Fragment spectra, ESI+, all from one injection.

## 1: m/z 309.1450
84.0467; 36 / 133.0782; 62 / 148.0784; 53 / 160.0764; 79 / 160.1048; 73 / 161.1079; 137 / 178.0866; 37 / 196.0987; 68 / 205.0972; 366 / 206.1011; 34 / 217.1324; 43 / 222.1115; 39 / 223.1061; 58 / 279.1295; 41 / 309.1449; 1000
Tentatively Caffeoyl lysine, NC(CCCCNC(=O)C=Cc1ccc(O)c(O)c1)C(=O)O (C15H20N2O5, [M+H]+). A better scan would help confirm this. Confidence 0.51. Observed at 0.8 min.
Peaks:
- 309.1449: precursor
- 205.0972: C11H13N2O2+
- 178.0866: C10H12NO2+
- 161.1079: C10H13N2+
- 160.0764: C10H10NO+
Chance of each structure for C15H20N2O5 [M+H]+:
- 0.51 Caffeoyl lysine, NC(CCCCNC(=O)C=Cc1ccc(O)c(O)c1)C(=O)O
- 0.07 NCCCCC(NC(=O)C=Cc1ccc(O)c(O)c1)C(=O)O (in silico)
- 0.42 other

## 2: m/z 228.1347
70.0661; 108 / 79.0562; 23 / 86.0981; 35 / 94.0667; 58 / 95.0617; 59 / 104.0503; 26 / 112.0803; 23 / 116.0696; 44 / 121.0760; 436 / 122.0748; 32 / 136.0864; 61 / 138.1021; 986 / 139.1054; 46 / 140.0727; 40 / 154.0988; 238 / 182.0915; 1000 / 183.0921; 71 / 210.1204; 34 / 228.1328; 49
C10H18N3O3+; most likely C10H17N3O3 as [M+H]+. No structure assigned. Class: Carboxylic acids and derivatives. A better scan would help confirm this. Confidence 0.78. Observed at 0.9 min.
Peaks:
- 228.1328: precursor
- 154.0988: C7H12N3O+ loss of C3H6O2
- 138.1021: C7H12N3+ loss of C3H6O3
- 136.0864: C7H10N3+ loss of C3H8O3
- 121.0760: C7H9N2+
- 70.0661: C4H8N+
Chance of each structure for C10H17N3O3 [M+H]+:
- 0.31 Cordycedipeptide A, CCC(C)C1NC(=O)C(CC(N)=O)NC1=O
- 0.17 CC(C)CC1NC(=O)C(CC(N)=O)NC1=O
- 0.52 other

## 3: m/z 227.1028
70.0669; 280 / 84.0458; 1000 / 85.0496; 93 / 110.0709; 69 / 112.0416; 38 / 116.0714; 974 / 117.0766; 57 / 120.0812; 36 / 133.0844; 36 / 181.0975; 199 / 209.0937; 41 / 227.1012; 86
Ion formula C10H15N2O4+; adduct and structure open. A better scan would help confirm this. Observed at 0.6 min.

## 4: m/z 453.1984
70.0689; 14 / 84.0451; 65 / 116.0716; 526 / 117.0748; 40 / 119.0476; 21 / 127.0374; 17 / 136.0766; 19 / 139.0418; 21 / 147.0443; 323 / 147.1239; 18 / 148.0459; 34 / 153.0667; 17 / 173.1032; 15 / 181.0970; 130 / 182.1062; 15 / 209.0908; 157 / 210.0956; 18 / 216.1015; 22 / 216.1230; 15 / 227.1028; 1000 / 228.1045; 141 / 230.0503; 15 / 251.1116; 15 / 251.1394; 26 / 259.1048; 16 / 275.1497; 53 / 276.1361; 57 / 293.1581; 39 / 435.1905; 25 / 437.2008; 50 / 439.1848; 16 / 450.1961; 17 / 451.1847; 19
Best ion formula, uncertain: C20H29N4O8+. Confidence 0.81. Observed at 0.6 min.
Peaks:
- 275.1497: C13H23O6+
- 227.1028: C10H15N2O4+
- 181.0970: C9H13N2O2+
- 147.0443: C9H7O2+
- 116.0716: C5H10NO2+
- 84.0451: C4H6NO+

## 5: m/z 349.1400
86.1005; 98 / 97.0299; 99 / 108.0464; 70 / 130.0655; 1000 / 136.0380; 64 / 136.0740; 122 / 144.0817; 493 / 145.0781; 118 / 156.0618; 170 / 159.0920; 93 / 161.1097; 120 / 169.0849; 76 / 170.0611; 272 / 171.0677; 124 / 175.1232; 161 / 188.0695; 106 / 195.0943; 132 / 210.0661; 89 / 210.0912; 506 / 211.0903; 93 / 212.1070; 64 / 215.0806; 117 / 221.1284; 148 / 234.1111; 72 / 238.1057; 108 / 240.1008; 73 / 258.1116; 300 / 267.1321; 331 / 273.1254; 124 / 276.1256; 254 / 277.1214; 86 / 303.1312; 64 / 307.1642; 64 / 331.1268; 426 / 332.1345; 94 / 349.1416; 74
C17H21N2O6+; most likely C17H20N2O6 as [M+H]+. No structure assigned. Confidence 0.75. Observed at 0.8 min.
Peaks:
- 349.1416: precursor
- 221.1284: C12H17N2O2+
- 212.1070: C14H14NO+
- 210.0912: C14H12NO+
- 175.1232: C11H15N2+
- 171.0677: C11H9NO+•
- 170.0611: C11H8NO+
- 159.0920: C10H11N2+
- 144.0817: C10H10N+
- 130.0655: C9H8N+

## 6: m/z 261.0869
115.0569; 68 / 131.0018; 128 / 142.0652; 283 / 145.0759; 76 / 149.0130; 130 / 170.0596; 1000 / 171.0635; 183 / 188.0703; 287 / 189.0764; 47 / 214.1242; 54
Small ions: 145.0759 C9H9N2+, 142.0652 C10H8N+. Observed at 1.8 min.

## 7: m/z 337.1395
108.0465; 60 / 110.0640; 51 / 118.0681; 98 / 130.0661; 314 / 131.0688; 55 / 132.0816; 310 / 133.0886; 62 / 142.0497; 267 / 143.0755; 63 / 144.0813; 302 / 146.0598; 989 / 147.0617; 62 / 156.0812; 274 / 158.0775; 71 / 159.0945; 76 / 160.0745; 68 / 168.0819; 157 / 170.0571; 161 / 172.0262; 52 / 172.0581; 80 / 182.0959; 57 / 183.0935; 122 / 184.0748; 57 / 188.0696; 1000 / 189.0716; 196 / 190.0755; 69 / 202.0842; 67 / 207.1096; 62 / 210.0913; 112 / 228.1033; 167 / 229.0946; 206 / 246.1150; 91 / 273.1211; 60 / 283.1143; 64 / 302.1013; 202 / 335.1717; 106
C16H21N2O6+; most likely C16H20N2O6 as [M+H]+. No structure assigned. Confidence 0.98. Observed at 1.0 min.
Peaks:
- 229.0946: C10H15NO5+•
- 228.1033: C14H14NO2+
- 210.0913: C14H12NO+
- 182.0959: C13H12N+
- 170.0571: C8H10O4+•
- 168.0819: C12H10N+
- 156.0812: C11H10N+
- 146.0598: C9H8NO+
- 144.0813: C10H10N+
- 142.0497: C6H8NO3+
- 132.0816: C9H10N+
- 130.0661: C9H8N+
Chance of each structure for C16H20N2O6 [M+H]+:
- 0.11 NC(Cc1cn(C2OCC(O)C(O)C2O)c2ccccc12)C(=O)O
- 0.09 NC(Cc1cn(C2OC(CO)C(O)C2O)c2ccccc12)C(=O)O (in silico)
- 0.08 O=C(O)C1Cc2c([nH]c3ccccc23)C(C(O)C(O)C(O)CO)N1
- 0.07 NC(Cc1c(C2OCC(O)C(O)C2O)[nH]c2ccccc12)C(=O)O
- 0.65 other

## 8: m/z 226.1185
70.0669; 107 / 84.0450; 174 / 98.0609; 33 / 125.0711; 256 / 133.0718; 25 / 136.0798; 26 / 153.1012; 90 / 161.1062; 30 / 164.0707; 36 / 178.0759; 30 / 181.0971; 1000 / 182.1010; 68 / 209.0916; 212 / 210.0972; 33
C10H16N3O3+; most likely C10H15N3O3 as [M+H]+. No structure assigned. Class: Carboxylic acids and derivatives. Confidence 0.81. Observed at 0.5 min.
Peaks:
- 209.0916: C10H13N2O3+ loss of NH3
- 181.0971: C9H13N2O2+ loss of CH3NO
- 125.0711: C6H9N2O+
- 84.0450: C4H6NO+
Chance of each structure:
- 0.17 NC(=O)CCC1NC(=O)C2CCCN2C1=O as [M+H]+ (in silico)
- 0.06 NC(=O)C1CCC(=O)N2CCCC2C(=O)N1 as [M+H]+
- 0.03 1,7-diazatricyclo[7.3.0.03,7]dodecane-2,6,8-trione, O=C1C2CCC(=O)N2C(=O)C2CCCN12 as [M+NH4]+
- 0.74 other

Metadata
Source given for the study: food metagenome
Acquired on: maXis
Extract: ethanol
Material: food and beverage
Method: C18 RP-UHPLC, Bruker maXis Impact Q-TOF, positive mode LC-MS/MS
Study: Global Foodomics dataset 3500
Repository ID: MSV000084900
